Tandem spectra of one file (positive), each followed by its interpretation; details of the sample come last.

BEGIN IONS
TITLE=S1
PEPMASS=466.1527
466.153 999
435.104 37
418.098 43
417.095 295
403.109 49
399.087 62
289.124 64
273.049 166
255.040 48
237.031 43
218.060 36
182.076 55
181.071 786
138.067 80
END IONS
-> No formula scored well. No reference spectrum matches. Observed at 0.6 min.

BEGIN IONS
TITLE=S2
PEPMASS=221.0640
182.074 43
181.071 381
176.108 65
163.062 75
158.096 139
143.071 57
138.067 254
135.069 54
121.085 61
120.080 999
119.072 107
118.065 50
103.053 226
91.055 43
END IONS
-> No formula scored well. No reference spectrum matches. Observed at 0.7 min.

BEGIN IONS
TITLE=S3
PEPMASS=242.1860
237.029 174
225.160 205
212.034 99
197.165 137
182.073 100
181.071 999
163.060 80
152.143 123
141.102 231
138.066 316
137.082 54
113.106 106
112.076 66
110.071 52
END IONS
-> Losses from the precursor: NH3 to 225.160. Assigned ions: 225.160 C12H21N2O2+, 197.165 C11H21N2O+, 152.143 C10H18N+, 141.102 C7H13N2O+, 113.106 C6H13N2+, 110.071 C5H8N3+. Ion formula probably C12H24N3O2+. Much of the strong signal is not assigned to this ion. Observed at 0.7 min.

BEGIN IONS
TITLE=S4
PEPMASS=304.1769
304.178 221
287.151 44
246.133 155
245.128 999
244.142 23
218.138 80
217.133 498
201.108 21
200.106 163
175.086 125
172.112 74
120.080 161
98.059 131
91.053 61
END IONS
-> [M+H]+ of C15H21N5O2; probably N=C(N)NCCCC1NC(=O)C(Cc2ccccc2)NC1=O or a near isomer. Class: Carboxylic acids and derivatives. Confidence 0.79. Observed at 0.8 min.
Ranked candidates for C15H21N5O2 [M+H]+: N=C(N)NCCCC1NC(=O)C(Cc2ccccc2)NC1=O (0.79); other (0.21)

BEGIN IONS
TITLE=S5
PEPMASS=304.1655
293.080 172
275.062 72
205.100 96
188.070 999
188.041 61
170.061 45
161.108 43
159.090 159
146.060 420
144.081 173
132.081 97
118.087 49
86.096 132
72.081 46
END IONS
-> Tentatively Val-trp, CC(C)C(N)C(=O)NC(Cc1c[nH]c2ccccc12)C(=O)O or a related isomer (C16H21N3O3, [M+H]+). Class: Carboxylic acids and derivatives. Confidence 0.61. Observed at 2.9 min.
Ranked candidates for C16H21N3O3 [M+H]+: Val-trp, CC(C)C(N)C(=O)NC(Cc1c[nH]c2ccccc12)C(=O)O (0.61); 2-(2-aminopentanoylamino)-3-(1H-indol-3-yl)propanoic acid, CCCC(N)C(=O)NC(Cc1c[nH]c2ccccc12)C(=O)O (0.07); tryptophylvaline, CC(C)C(NC(=O)C(N)Cc1c[nH]c2ccccc12)C(=O)O (0.04); other (0.28)

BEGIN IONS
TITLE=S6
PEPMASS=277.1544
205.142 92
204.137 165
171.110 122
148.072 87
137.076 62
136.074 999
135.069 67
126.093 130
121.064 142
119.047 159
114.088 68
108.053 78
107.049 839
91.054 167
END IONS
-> Tentatively Cyclo(Tyr-Leu), CC(C)CC1NC(=O)C(Cc2ccc(O)cc2)NC1=O or a related isomer (C15H20N2O3, [M+H]+). Class: Carboxylic acids and derivatives. Confidence 0.59. Observed at 3.1 min.
Ranked candidates for C15H20N2O3 [M+H]+: Cyclo(Tyr-Leu), CC(C)CC1NC(=O)C(Cc2ccc(O)cc2)NC1=O (0.59); CCC(C)C1NC(=O)C(Cc2ccc(O)cc2)NC1=O (0.16); other (0.25)

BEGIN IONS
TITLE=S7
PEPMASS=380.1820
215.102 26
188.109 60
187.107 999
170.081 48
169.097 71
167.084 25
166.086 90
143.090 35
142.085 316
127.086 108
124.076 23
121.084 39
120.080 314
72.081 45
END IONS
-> Tentatively Asp-Val-Phe, CC(C)C(NC(=O)C(N)CC(=O)O)C(=O)NC(Cc1ccccc1)C(=O)O or a related isomer (C18H25N3O6, [M+H]+). Confidence 0.70. Observed at 3.4 min.
Ranked candidates for C18H25N3O6 [M+H]+: Asp-Val-Phe, CC(C)C(NC(=O)C(N)CC(=O)O)C(=O)NC(Cc1ccccc1)C(=O)O (0.70); other (0.30)

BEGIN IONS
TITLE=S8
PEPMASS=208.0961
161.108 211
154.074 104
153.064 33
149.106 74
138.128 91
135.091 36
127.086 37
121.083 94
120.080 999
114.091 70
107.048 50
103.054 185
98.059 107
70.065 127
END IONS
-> [M+H]+ of C11H13NO3, probably N-acetylphenylalanine, CC(=O)NC(Cc1ccccc1)C(=O)O. Confidence 0.74. Observed at 3.4 min.
Ranked candidates for C11H13NO3 [M+H]+: N-acetylphenylalanine, CC(=O)NC(Cc1ccccc1)C(=O)O (0.74); other (0.26)

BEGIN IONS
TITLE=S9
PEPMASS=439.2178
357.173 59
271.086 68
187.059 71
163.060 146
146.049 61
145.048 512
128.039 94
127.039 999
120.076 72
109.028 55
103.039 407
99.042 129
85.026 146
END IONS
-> Ion C19H35O11+, likely [M+H]+ of C19H34O11; structure open. Class: Saccharolipids. Confidence 0.71. Observed at 3.6 min.

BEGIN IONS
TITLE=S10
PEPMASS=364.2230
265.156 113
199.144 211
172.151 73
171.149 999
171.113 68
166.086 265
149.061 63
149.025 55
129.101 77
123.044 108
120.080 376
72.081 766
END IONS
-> [M+H]+ of C19H29N3O4; probably Val-Val-Phe, CC(C)C(N)C(=O)NC(C(=O)NC(Cc1ccccc1)C(=O)O)C(C)C or a near isomer. Confidence 0.74. Observed at 3.6 min.
Ranked candidates for C19H29N3O4 [M+H]+: Val-Val-Phe, CC(C)C(N)C(=O)NC(C(=O)NC(Cc1ccccc1)C(=O)O)C(C)C (0.74); other (0.26)

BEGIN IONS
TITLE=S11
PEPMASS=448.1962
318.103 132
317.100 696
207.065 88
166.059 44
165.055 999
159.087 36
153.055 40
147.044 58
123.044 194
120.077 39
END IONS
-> Ion formula probably C23H30NO8+. Confidence 0.53. Observed at 3.6 min.

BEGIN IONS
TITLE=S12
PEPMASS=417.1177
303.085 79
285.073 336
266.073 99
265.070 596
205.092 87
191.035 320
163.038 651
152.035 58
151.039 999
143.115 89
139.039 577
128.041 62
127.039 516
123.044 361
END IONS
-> Losses from the precursor: C5H8O4 to 285.073. Fragments: 265.070 C13H13O6+, 163.038 C9H7O3+, 151.039 C8H7O3+, 139.039 C7H7O3+. Ion formula probably C21H21O9+. Confidence 0.66. Observed at 3.7 min.

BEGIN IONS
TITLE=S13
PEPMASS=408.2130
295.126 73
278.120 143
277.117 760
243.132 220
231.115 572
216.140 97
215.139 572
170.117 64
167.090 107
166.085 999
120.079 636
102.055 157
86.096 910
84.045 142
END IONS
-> Fragments: 277.117 C14H17N2O4+, 231.115 C18H15+, 215.139 C10H19N2O3+, 166.085 C9H12NO2+, 120.079 C8H10N+, 86.096 C5H12N+. Tentatively Ile-Glu-Phe, CCC(C)C(N)C(=O)NC(CCC(=O)O)C(=O)NC(Cc1ccccc1)C(=O)O or a related isomer (C20H29N3O6, [M+H]+). Confidence 0.52. Observed at 3.7 min.
Ranked candidates for C20H29N3O6 [M+H]+: Ile-Glu-Phe, CCC(C)C(N)C(=O)NC(CCC(=O)O)C(=O)NC(Cc1ccccc1)C(=O)O (0.34); Leu-Glu-Phe, CC(C)CC(N)C(=O)NC(CCC(=O)O)C(=O)NC(Cc1ccccc1)C(=O)O (0.09); Glu-Ile-Phe, CCC(C)C(NC(=O)C(N)CCC(=O)O)C(=O)NC(Cc1ccccc1)C(=O)O (0.04); other (0.53)

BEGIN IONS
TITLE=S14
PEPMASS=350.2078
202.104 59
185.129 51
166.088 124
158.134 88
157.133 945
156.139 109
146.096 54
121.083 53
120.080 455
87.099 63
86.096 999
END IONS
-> Fragments: 157.133 C8H17N2O+, 156.139 C9H18NO+, 120.080 C8H10N+, 86.096 C5H12N+. [M+H]+ of C18H27N3O4; probably Ile-Ala-Phe, CCC(C)C(N)C(=O)NC(C)C(=O)NC(Cc1ccccc1)C(=O)O or a near isomer. Confidence 0.71. Observed at 3.7 min.
Ranked candidates for C18H27N3O4 [M+H]+: Ile-Ala-Phe, CCC(C)C(N)C(=O)NC(C)C(=O)NC(Cc1ccccc1)C(=O)O (0.71); Leu-Ala-Phe, CC(C)CC(N)C(=O)NC(C)C(=O)NC(Cc1ccccc1)C(=O)O (0.06); other (0.23)

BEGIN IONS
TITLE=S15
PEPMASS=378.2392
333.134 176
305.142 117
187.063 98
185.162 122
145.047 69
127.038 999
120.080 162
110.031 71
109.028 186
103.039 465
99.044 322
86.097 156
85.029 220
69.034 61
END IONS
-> Ion formula probably C20H32N3O4+. Confidence 0.61. Observed at 3.9 min.

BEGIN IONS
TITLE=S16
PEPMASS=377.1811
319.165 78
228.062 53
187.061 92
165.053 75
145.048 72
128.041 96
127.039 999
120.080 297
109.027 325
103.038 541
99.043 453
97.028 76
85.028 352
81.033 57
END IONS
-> Fragments with one fitting formula: 120.080 C8H10N+, 103.038 C4H7O3+, 85.028 C4H5O2+. Candidate ion formulas, none certain: C18H25N4O5+ (90% of fragment height). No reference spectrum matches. Observed at 3.9 min.

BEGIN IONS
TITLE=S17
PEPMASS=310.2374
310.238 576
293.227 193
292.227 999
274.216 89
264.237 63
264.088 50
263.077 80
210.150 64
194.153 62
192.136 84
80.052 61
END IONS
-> Losses from the precursor: H2O to 292.227. Candidate ion formulas, none certain: C18H32NO3+ (44% of fragment height). The first would be C18H31NO3 as [M+H]+. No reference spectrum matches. Observed at 4.6 min.

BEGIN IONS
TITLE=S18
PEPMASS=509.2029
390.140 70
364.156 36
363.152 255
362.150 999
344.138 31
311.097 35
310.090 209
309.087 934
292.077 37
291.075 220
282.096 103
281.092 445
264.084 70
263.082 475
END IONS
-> Fragment formulas: 362.150 C21H20N3O3+, 309.087 C17H13N2O4+, 281.092 C16H13N2O3+, 263.082 C16H11N2O2+. Ion C26H29N4O7+, likely [M+H]+ of C26H28N4O7; structure open. Confidence 0.82. Observed at 5.2 min.
Ranked candidates for C26H28N4O7 [M+H]+: CC(C)C(NC(=O)CN1C(=O)c2ccccc2N2C(=O)c3ccccc3C12)C(=O)NC(C(=O)O)C(C)O (in silico) (0.11); CC(C)C(NC(=O)c1cc2c([nH]c3ccccc32)c(-c2ccc(CO)o2)n1)C(=O)NC(C(=O)O)C(C)O (in silico) (0.03); other (0.86)

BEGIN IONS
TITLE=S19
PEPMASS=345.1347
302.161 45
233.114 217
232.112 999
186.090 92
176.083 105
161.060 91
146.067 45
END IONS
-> Candidate ion formulas, none certain: C20H17N4O2+ (85% of fragment height). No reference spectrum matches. Observed at 5.2 min.

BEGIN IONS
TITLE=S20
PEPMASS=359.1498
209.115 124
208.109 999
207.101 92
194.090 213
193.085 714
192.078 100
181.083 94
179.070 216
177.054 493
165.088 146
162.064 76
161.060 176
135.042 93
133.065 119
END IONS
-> Assigned ions: 193.085 C11H13O3+, 179.070 C10H11O3+, 177.054 C10H9O3+. Ion C20H23O6+, likely [M+H]+ of C20H22O6; structure open. Confidence 0.75. Observed at 6.2 min.
Ranked candidates for C20H22O6 [M+H]+: COc1cc(C2Oc3cc(C(C)=O)ccc3OC2C)cc(OC)c1OC (in silico) (0.15); other (0.85)

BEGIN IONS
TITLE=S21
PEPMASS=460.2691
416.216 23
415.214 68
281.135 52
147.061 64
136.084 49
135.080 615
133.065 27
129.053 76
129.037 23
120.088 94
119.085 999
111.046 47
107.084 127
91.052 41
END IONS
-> Fragments with one fitting formula: 119.085 C9H11+. No formula scored well. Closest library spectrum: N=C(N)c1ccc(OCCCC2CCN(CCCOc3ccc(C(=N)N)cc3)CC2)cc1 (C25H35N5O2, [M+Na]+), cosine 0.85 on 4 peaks; too weak to name it. Observed at 6.3 min.

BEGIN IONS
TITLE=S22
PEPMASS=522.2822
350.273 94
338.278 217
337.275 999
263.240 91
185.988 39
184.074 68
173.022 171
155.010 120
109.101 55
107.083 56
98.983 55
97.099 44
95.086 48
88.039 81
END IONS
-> Composition C24H45NO9P+; not identified further. Observed at 6.7 min.

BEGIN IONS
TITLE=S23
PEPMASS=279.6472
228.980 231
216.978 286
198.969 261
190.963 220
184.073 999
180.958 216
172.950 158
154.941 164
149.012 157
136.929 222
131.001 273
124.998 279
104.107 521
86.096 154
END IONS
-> No formula scored well. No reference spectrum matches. Observed at 6.8 min.

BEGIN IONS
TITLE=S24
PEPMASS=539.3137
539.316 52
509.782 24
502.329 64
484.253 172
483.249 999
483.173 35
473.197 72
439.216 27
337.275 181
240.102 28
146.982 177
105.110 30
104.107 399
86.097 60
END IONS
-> Losses from the precursor: C4H8 to 483.249. Fragments with one fitting formula: 104.107 C5H14NO+, 86.097 C5H12N+. No formula scored well. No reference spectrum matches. Observed at 6.8 min.

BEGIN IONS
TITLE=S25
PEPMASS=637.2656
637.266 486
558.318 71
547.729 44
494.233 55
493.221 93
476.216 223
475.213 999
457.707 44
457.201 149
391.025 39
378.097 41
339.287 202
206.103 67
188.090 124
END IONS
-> Losses from the precursor: C6H10O5 to 475.213, C6H12O6 to 457.201. No formula scored well. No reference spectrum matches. Observed at 7.0 min.

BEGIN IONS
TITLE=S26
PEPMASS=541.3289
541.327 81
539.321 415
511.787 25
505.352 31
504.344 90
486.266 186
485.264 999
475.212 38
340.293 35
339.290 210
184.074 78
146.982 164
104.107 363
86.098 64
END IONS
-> Losses from the precursor: C4H8 to 485.264. Fragments with one fitting formula: 104.107 C5H14NO+. No formula scored well. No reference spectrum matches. Observed at 7.2 min.

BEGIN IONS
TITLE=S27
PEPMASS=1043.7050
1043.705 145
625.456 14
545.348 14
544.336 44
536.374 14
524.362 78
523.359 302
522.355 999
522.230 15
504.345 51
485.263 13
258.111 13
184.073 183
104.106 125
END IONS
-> Fragments: 184.073 C5H15NO4P+, 104.106 C5H14NO+. Composition C52H105N2O14P2+; not identified further. Much of the strong signal is not assigned to this ion. Observed at 7.2 min.

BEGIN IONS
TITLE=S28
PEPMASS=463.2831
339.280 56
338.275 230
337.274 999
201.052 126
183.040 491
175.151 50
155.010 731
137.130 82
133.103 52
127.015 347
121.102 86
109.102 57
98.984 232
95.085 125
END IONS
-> Tentatively CCCCCC=CCC=CCCCCCCCC(=O)OCC(O)COP(=O)(O)OCC or a related isomer (C23H43O7P, [M+H]+). Class: Glycerophospholipids. Confidence 0.52. Observed at 7.5 min.
Ranked candidates for C23H43O7P [M+H]+: CCCCCC=CCC=CCCCCCCCC(=O)OCC(O)COP(=O)(O)OCC (0.41); CCCCCC=CCC=CCCCCCCCC(=O)OC(CO)COP(=O)(O)OCC (in silico) (0.05); other (0.54)

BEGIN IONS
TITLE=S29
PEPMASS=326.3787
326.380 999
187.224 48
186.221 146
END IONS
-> Didecyl-dimethylammonium, CCCCCCCCCC[N+](C)(C)CCCCCCCCCC or a close isomer (C22H48N, [M]+). Class: Organonitrogen compounds. Confidence 0.96. Observed at 8.0 min.
Ranked candidates for C22H48N [M]+: Didecyl-dimethylammonium, CCCCCCCCCC[N+](C)(C)CCCCCCCCCC (0.96); other (0.04)

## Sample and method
Source given for the study: food fermentation metagenome
MS platform: maXis
Method: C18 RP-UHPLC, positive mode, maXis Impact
Material: complex
Extract: ethanol
Food item: chocolate
Study: GFOP - Food - Plate6 chocolate tea egg
Repository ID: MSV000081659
